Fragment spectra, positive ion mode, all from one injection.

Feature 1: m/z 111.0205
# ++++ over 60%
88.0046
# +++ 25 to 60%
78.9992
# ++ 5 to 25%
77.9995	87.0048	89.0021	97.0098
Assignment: Ion formula probably C4H8KO+. This ion alone may not settle the call. Some main peaks are unassigned, so the spectrum may be mixed.

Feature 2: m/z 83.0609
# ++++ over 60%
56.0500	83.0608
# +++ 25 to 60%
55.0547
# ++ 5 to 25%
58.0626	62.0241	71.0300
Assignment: Losses from the precursor: HCN to 56.0500. By mass alone: 56.0500 C3H6N+, 55.0547 C4H7+.

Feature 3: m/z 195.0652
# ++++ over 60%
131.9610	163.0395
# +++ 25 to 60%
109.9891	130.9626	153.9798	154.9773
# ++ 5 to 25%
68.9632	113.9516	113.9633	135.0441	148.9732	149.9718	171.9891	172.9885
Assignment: Tentatively Dimethyl phthalate, COC(=O)c1ccccc1C(=O)OC (C10H10O4, [M+H]+). Some main peaks are unassigned, so the spectrum may be mixed.

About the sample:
Species named by the depositors: Rattus norvegicus
Mass spectrometer: Thermo Q Exactive HF-X Orbitrap
Sample metadata: method: positive ion mode, reversed phase HSS T3; material: Rat H9C2 cell line; chromatography: Reversed phase; ACQUITY UPLC HSS T3 (100 x 2.1mm,1.8um)
Title: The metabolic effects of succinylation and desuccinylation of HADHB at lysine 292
